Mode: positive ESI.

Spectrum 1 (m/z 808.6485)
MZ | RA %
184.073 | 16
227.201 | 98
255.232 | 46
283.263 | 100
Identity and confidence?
Likely CCCCCCCCCCCCCCCC(=O)OCCOCCOCCOCCOCCOCCOCCOCCOC(=O)CCCCCCCCCCC or a close isomer (C44H86O11, [M+NH4]+). Likely class: Glycerolipids. Retention 52.2 min.
Candidates for C44H86O11 [M+NH4]+, with the chance of each: CCCCCCCCCCCCCCCC(=O)OCCOCCOCCOCCOCCOCCOCCOCCOC(=O)CCCCCCCCCCC (0.79); not listed (0.21)
Peak assignments: m/z 283.263 C18H35O2+; m/z 255.232 C16H31O2+; m/z 227.201 C14H27O2+; m/z 184.073 C9H12O4+•

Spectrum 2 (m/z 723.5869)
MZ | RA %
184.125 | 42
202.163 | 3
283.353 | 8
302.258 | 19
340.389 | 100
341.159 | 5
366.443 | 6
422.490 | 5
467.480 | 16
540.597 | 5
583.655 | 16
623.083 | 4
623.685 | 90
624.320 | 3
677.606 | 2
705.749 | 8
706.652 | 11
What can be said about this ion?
Tentative composition C42H79N2O7+. This scan alone may not settle the call. Some main peaks are unassigned, so the spectrum may be mixed. Retention 52.3 min.

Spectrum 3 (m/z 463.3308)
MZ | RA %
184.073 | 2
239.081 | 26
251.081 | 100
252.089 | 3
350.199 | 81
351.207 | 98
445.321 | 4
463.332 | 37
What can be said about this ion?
[M+H]+ of C30H42N2O2; a weak lead is 1,4-bis(octylamino)anthracene-9,10-dione, CCCCCCCCNc1ccc(NCCCCCCCC)c2c1C(=O)c1ccccc1C2=O or something close to it. Likely class: Anthracenes. Retention 52.6 min.
Candidates for C30H42N2O2 [M+H]+, with the chance of each: 1,4-bis(octylamino)anthracene-9,10-dione, CCCCCCCCNc1ccc(NCCCCCCCC)c2c1C(=O)c1ccccc1C2=O (0.26); 1,4-bis(2-ethylhexylamino)anthracene-9,10-dione, CCCCC(CC)CNc1ccc(NCC(CC)CCCC)c2c1C(=O)c1ccccc1C2=O (0.26); not listed (0.48)
Peak assignments: m/z 463.332 C30H43N2O2+ precursor; m/z 351.207 C22H27N2O2+; m/z 350.199 C22H26N2O2+•; m/z 251.081 C15H11N2O2+; m/z 239.081 C14H11N2O2+

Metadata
Species: Homo sapiens
Mass spectrometer: LTQ Orbitrap Velos
Preparation in this study: MPLEx chloroform/methanol extraction of cell monolayers; lipid (organic) phase analysed by LC-MS/MS on an LTQ Orbitrap Velos, positive mode, HSS T3 column.
Study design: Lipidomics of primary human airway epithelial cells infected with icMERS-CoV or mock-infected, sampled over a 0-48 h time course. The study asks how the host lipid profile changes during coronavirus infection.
Time: 36 h
Treatment: mock infection
Method: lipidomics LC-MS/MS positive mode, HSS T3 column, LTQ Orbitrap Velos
Material: primary human airway epithelial cells
Study: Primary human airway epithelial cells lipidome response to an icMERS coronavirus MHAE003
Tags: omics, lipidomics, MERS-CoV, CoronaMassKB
